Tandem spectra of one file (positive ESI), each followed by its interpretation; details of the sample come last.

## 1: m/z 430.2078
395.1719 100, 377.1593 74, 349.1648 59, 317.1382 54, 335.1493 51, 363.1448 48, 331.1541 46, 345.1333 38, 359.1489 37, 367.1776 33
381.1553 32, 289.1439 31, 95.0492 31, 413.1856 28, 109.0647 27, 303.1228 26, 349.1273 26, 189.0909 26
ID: Likely formula C20H28O9 ([M+NH4]+, ion C20H32NO9+). It comes off at 6.0 min.
Peaks:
95.0492 C6H7O+
109.0647 C7H9O+
189.0909 C12H13O2+
289.1439 C17H21O4+
303.1228 C17H19O5+
317.1382 C18H21O5+
331.1541 C19H23O5+ (CH9NO4 lost)
335.1493 C18H23O6+ (C2H9NO3 lost)
345.1333 C19H21O6+ (CH11NO3 lost)
349.1648 C19H25O6+ (CH7NO3 lost)
359.1489 C20H23O6+ (H9NO3 lost)
363.1448 C19H23O7+ (CH9NO2 lost)
377.1593 C20H25O7+ (2 H2O + NH3 lost)
381.1553 C19H25O8+ (CH7NO lost)

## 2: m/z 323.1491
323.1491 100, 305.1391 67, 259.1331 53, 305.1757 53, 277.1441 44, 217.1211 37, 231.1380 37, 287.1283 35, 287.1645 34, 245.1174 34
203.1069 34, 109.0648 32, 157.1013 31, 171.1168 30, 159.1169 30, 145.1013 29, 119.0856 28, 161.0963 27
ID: Likely formula C17H22O6 ([M+H]+, ion C17H23O6+). It comes off at 6.0 min.
Peaks:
109.0648 C7H9O+
119.0856 C9H11+
145.1013 C11H13+
157.1013 C12H13+
159.1169 C12H15+
161.0963 C11H13O+
171.1168 C13H15+
203.1069 C13H15O2+
231.1380 C15H19O2+ (C2H4O4 lost)
245.1174 C15H17O3+ (C2H6O3 lost)
259.1331 C16H19O3+ (CH2O2 + H2O lost)
277.1441 C16H21O4+ (CH2O2 lost)
287.1283 C17H19O4+ (2 H2O lost)
305.1391 C17H21O5+ (H2O lost)
323.1491 precursor

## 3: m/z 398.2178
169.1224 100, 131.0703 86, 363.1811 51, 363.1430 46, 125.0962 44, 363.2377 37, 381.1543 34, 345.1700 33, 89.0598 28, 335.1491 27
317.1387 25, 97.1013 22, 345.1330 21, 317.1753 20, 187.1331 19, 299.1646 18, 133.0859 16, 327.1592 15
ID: Likely formula C20H28O7 ([M+NH4]+, ion C20H32NO7+). It comes off at 6.0 min.
Peaks:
89.0598 C4H9O2+
97.1013 C7H13+
125.0962 C8H13O+
131.0703 C6H11O3+
133.0859 C6H13O3+
169.1224 C10H17O2+
187.1331 C10H19O3+
299.1646 C19H23O3+ (CH9NO4 lost)
317.1387 C18H21O5+ (C2H11NO2 lost)
317.1753 C19H25O4+ (CH7NO3 lost)
327.1592 C20H23O4+ (H9NO3 lost)
335.1491 C18H23O6+ (C2H9NO lost)
345.1700 C20H25O5+ (2 H2O + NH3 lost)
363.1811 C20H27O6+ (H2O + NH3 lost)

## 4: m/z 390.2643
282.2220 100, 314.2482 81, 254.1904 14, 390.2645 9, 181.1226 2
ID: Likely formula C23H35NO4 ([M+H]+, ion C23H36NO4+). It comes off at 6.1 min.
Peaks:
254.1904 C18H24N+
282.2220 C20H28N+
314.2482 C21H32NO+ (C2H4O3 lost)
390.2645 precursor

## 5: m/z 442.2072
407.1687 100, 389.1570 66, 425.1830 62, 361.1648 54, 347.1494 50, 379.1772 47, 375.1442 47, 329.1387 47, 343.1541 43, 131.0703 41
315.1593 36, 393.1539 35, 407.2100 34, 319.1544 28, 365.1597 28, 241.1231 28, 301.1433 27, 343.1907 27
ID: Composition C21H32NO9+; not identified further. It comes off at 6.1 min.
Peaks:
131.0703 C6H11O3+
241.1231 C16H17O2+
301.1433 C18H21O4+
315.1593 C19H23O4+
319.1544 C18H23O5+
329.1387 C19H21O5+
343.1541 C20H23O5+ (CH9NO4 lost)
347.1494 C19H23O6+ (C2H9NO3 lost)
361.1648 C20H25O6+ (CH7NO3 lost)
365.1597 C19H25O7+ (C2H7NO2 lost)
375.1442 C20H23O7+ (CH9NO2 lost)
393.1539 C20H25O8+ (CH7NO lost)

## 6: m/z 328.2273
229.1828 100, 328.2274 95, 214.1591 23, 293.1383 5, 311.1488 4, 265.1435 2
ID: Ion formula probably C21H30NO2+. It comes off at 6.1 min.
Peaks:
214.1591 C15H20N+
229.1828 C16H23N+•
328.2274 precursor

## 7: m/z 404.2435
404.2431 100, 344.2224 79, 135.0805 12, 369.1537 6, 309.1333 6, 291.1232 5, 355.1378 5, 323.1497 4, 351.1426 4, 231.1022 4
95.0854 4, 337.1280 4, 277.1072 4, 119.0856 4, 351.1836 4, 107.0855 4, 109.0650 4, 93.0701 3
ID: Likely formula C23H33NO5 ([M+H]+, ion C23H34NO5+). It comes off at 6.1 min.
Peaks:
93.0701 C7H9+
95.0854 C7H11+
107.0855 C8H11+
109.0650 C7H9O+
119.0856 C9H11+
135.0805 C9H11O+
231.1022 C14H15O3+
277.1072 C15H17O5+
291.1232 C16H19O5+
344.2224 C21H30NO3+ (C2H4O2 lost)
404.2431 precursor

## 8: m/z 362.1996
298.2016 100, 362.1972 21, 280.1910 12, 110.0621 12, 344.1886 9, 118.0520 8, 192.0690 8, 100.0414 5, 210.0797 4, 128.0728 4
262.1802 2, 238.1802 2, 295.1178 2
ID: Ranked ion formulas (unconfirmed): C17H32NO5S+, score 0.44. It comes off at 6.2 min.

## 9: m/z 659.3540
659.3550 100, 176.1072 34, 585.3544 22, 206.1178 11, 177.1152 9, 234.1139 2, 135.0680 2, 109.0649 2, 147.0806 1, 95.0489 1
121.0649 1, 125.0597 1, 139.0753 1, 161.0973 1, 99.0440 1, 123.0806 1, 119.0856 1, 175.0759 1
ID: Precursor loses C2H2O3 to 585.3544. Ranked ion formulas (unconfirmed): C35H51N2O10+, score 0.25. It comes off at 6.2 min.

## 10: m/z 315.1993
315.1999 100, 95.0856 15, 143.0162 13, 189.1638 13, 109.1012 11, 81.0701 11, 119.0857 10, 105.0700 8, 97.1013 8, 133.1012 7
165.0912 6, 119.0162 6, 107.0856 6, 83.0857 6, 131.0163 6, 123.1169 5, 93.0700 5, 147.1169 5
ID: By mass alone: 123.1169 C9H15+, 109.1012 C8H13+, 107.0856 C8H11+, 105.0700 C8H9+, 97.1013 C7H13+, 95.0856 C7H11+, 93.0700 C7H9+, 83.0857 C6H11+, 81.0701 C6H9+. Ranked ion formulas (unconfirmed): C17H31O3S+, score 0.40. It comes off at 6.2 min.

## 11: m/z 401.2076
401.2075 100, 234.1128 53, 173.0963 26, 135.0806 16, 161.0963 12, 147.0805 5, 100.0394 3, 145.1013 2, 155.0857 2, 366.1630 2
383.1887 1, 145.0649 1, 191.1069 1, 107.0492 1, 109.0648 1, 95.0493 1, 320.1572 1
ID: Likely formula C22H28N2O5 ([M+H]+, ion C22H29N2O5+). It comes off at 6.3 min.
Peaks:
100.0394 C4H6NO2+
135.0806 C9H11O+
145.1013 C11H13+
147.0805 C10H11O+
161.0963 C11H13O+
173.0963 C12H13O+
234.1128 C13H16NO3+
401.2075 precursor
Structure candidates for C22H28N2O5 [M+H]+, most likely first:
0.20 CC(Cc1ccc(OCC2CNC(=O)O2)cc1)NCC(O)COc1ccccc1 (in silico)
0.80 not listed

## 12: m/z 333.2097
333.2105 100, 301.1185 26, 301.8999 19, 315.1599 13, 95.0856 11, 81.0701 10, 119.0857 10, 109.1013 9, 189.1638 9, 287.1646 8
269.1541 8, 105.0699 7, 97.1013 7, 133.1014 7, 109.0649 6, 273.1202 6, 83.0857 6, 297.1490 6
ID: By mass alone: 133.1014 C10H13+, 119.0857 C9H11+, 109.1013 C8H13+, 109.0649 C7H9O+, 105.0699 C8H9+, 97.1013 C7H13+, 95.0856 C7H11+, 83.0857 C6H11+, 81.0701 C6H9+. It comes off at 6.3 min.

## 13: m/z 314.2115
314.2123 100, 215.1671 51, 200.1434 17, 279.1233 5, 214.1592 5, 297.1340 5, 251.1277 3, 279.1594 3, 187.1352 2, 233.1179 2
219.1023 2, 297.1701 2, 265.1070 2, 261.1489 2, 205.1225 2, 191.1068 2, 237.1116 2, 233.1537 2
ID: Likely formula C20H27NO2 ([M+H]+, ion C20H28NO2+). It comes off at 6.3 min.
Peaks:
200.1434 C14H18N+
214.1592 C15H20N+
215.1671 C15H21N+•
314.2123 precursor

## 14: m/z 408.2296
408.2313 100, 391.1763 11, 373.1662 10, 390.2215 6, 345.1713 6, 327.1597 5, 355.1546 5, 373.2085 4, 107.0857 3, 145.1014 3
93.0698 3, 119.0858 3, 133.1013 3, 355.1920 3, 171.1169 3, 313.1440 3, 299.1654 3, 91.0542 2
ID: Ion formula probably C23H35ClNO3+. A better scan would help confirm this. It comes off at 6.4 min.
Peaks:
91.0542 C7H7+
93.0698 C7H9+
107.0857 C8H11+
119.0858 C9H11+
133.1013 C10H13+
145.1014 C11H13+
171.1169 C13H15+
299.1654 C16H26ClNO2+•
313.1440 C16H24ClNO3+•
327.1597 C17H26ClNO3+•
355.1920 C19H30ClNO3+•
408.2313 precursor
Structure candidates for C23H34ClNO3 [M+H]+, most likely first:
0.08 Pinnarine, CC1=CCC2CCCC3(CCCC3C(C)C=CC(O)C=C(Cl)CCOC1=O)N2
0.03 CC1C=CC(O)C=C(Cl)CCOC(=O)C2CCC3CCCC4(CCCC14)N3C2
0.89 not listed

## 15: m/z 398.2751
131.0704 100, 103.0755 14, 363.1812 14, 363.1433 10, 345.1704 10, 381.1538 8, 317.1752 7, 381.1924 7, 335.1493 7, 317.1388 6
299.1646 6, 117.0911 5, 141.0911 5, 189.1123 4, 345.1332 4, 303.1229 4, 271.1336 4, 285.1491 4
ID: Likely formula C18H36O8 ([M+NH4]+, ion C18H40NO8+). It comes off at 6.4 min.
Peaks:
103.0755 C5H11O2+
117.0911 C6H13O2+
131.0704 C6H11O3+
141.0911 C8H13O2+
189.1123 C9H17O4+
Structure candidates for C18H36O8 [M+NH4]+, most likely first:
0.13 CC(O)COC(C)COC(C)COC(C)COC(C)COC(C)C(=O)O (in silico)
0.04 CC(O)COC(C)COC(C)COC(C)C(=O)OC(C)COC(C)CO
0.83 not listed

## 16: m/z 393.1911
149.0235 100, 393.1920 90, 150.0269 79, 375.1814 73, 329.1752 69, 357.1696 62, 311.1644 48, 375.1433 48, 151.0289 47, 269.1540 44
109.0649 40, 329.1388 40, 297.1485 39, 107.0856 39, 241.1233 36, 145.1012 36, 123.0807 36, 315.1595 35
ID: Likely formula C21H28O7 ([M+H]+, ion C21H29O7+). It comes off at 6.5 min.
Peaks:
107.0856 C8H11+
109.0649 C7H9O+
123.0807 C8H11O+
145.1012 C11H13+
149.0235 C8H5O3+
241.1233 C16H17O2+
269.1540 C18H21O2+
297.1485 C19H21O3+ (C2H8O4 lost)
311.1644 C20H23O3+ (CH6O4 lost)
315.1595 C19H23O4+ (C2H6O3 lost)
329.1388 C19H21O5+ (C2H8O2 lost)
329.1752 C20H25O4+ (CH2O2 + H2O lost)
357.1696 C21H25O5+ (2 H2O lost)
375.1814 C21H27O6+ (H2O lost)
393.1920 precursor

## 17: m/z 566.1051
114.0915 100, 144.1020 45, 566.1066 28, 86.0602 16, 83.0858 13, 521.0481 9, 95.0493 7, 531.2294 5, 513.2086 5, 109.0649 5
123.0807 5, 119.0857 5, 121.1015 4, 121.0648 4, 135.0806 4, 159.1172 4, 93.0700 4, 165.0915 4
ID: By mass alone: 144.1020 C7H14NO2+, 123.0807 C8H11O+, 114.0915 C6H12NO+, 109.0649 C7H9O+, 95.0493 C6H7O+, 86.0602 C4H8NO+, 83.0858 C6H11+. It comes off at 6.5 min.

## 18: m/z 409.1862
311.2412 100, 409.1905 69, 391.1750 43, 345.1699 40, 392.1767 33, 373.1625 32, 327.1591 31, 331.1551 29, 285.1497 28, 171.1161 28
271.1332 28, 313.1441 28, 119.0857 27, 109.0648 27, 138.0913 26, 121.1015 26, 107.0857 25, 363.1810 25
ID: Likely formula C21H28O8 ([M+H]+, ion C21H29O8+). It comes off at 6.5 min.
Peaks:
107.0857 C8H11+
109.0648 C7H9O+
119.0857 C9H11+
121.1015 C9H13+
171.1161 C13H15+
271.1332 C17H19O3+
285.1497 C18H21O3+
313.1441 C19H21O4+ (C2H8O4 lost)
327.1591 C20H23O4+ (CH6O4 lost)
331.1551 C19H23O5+ (C2H6O3 lost)
345.1699 C20H25O5+ (CH2O2 + H2O lost)
363.1810 C20H27O6+ (CH2O2 lost)
391.1750 C21H27O7+ (H2O lost)
409.1905 precursor

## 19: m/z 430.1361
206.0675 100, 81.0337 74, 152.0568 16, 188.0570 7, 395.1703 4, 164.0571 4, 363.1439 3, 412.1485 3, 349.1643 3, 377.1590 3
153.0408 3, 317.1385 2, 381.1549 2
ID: Ranked ion formulas (unconfirmed): C19H28NO6S2+, score 0.56. If right, neutral C19H27NO6S2, [M+H]+. If C19H28NO6S2+: fragments: 206.0675 C8H16NOS2+, 188.0570 C8H14NS2+, 152.0568 C5H14NS2+, 81.0337 C5H5O+. It comes off at 6.5 min.

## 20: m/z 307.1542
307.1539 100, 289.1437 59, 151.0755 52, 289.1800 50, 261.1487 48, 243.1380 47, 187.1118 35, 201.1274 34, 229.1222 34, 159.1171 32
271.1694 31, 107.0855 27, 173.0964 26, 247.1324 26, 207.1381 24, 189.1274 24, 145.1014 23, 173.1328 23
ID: Likely formula C17H22O5 ([M+H]+, ion C17H23O5+). It comes off at 6.6 min.
Peaks:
107.0855 C8H11+
145.1014 C11H13+
151.0755 C9H11O2+
159.1171 C12H15+
173.0964 C12H13O+
173.1328 C13H17+
187.1118 C13H15O+
189.1274 C13H17O+
201.1274 C14H17O+
207.1381 C13H19O2+
229.1222 C15H17O2+ (C2H6O3 lost)
243.1380 C16H19O2+ (CH2O2 + H2O lost)
247.1324 C15H19O3+ (C2H4O2 lost)
261.1487 C16H21O3+ (CH2O2 lost)
289.1437 C17H21O4+ (H2O lost)
307.1539 precursor
Structure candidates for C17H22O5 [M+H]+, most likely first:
0.10 Tenulin, CC1CC2OC(=O)C3(C)C2C(OC3(C)O)C2(C)C(=O)C=CC12
0.04 Arnicolide A, CC(=O)OC1C2C(CC(C)C3C=CC(=O)C31C)OC(=O)C2C
0.86 not listed

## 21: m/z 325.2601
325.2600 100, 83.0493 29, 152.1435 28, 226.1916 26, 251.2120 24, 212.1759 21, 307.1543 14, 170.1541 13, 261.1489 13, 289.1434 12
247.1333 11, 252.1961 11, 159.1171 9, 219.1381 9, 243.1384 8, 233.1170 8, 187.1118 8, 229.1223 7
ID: Ion formula probably C17H33N4O2+. It comes off at 6.6 min.
Peaks:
83.0493 C5H7O+
152.1435 C10H18N+
159.1171 C12H15+
170.1541 C10H20NO+
212.1759 C11H22N3O+
226.1916 C12H24N3O+ (C5H9NO lost)
251.2120 C15H27N2O+ (C2H6N2O lost)
252.1961 C15H26NO2+ (C2H7N3 lost)
325.2600 precursor

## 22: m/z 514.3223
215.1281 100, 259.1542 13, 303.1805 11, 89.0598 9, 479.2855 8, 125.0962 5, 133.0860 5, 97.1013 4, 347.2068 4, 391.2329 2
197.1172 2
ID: Likely formula C23H44O11 ([M+NH4]+, ion C23H48NO11+). It comes off at 6.6 min.
Peaks:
89.0598 C4H9O2+
97.1013 C7H13+
125.0962 C8H13O+
133.0860 C6H13O3+
215.1281 C11H19O4+
259.1542 C13H23O5+
479.2855 C23H43O10+ (H2O + NH3 lost)
Structure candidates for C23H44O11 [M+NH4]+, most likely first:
0.15 O=C(O)CCCCCCCC(=O)OCCOCCOCCOCCOCCOCCOCCO (in silico)
0.07 O=C(CCCCCCCC(=O)OCCOCCOCCOCCO)OCCOCCOCCO (in silico)
0.78 not listed

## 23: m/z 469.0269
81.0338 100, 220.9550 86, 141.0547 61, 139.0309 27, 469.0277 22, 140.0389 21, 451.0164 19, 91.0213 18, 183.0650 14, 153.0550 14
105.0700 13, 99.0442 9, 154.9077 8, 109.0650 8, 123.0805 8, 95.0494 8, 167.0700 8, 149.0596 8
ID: Precursor loses H2O to 451.0164. By mass alone: 153.0550 C8H9O3+, 141.0547 C7H9O3+, 123.0805 C8H11O+, 109.0650 C7H9O+, 105.0700 C8H9+, 99.0442 C5H7O2+, 95.0494 C6H7O+, 81.0338 C5H5O+. It comes off at 6.6 min.

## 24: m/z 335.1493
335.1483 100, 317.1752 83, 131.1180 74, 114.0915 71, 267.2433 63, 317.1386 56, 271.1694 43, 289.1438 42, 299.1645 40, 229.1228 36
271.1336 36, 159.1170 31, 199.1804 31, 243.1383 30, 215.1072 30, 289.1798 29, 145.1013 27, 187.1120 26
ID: Ion formula probably C18H23O6+. It comes off at 6.7 min.
Peaks:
145.1013 C11H13+
159.1170 C12H15+
187.1120 C13H15O+
215.1072 C14H15O2+
229.1228 C15H17O2+
243.1383 C16H19O2+ (C2H4O4 lost)
271.1336 C17H19O3+ (CH2O2 + H2O lost)
289.1438 C17H21O4+ (CH2O2 lost)
317.1386 C18H21O5+ (H2O lost)
335.1483 precursor

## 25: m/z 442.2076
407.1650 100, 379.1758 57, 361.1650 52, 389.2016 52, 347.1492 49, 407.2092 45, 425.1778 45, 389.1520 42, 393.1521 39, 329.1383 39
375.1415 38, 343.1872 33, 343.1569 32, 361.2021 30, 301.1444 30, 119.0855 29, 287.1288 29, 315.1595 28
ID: Ion formula probably C21H32NO9+. This spectrum alone may not be enough to confirm it. It comes off at 6.7 min.
Peaks:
119.0855 C9H11+
301.1444 C18H21O4+
315.1595 C19H23O4+
329.1383 C19H21O5+
347.1492 C19H23O6+ (C2H9NO3 lost)
361.1650 C20H25O6+ (CH7NO3 lost)
379.1758 C20H27O7+ (CH5NO2 lost)

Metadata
Source given for the study: environmental samples
Mass spectrometer: Q Exactive
Sample: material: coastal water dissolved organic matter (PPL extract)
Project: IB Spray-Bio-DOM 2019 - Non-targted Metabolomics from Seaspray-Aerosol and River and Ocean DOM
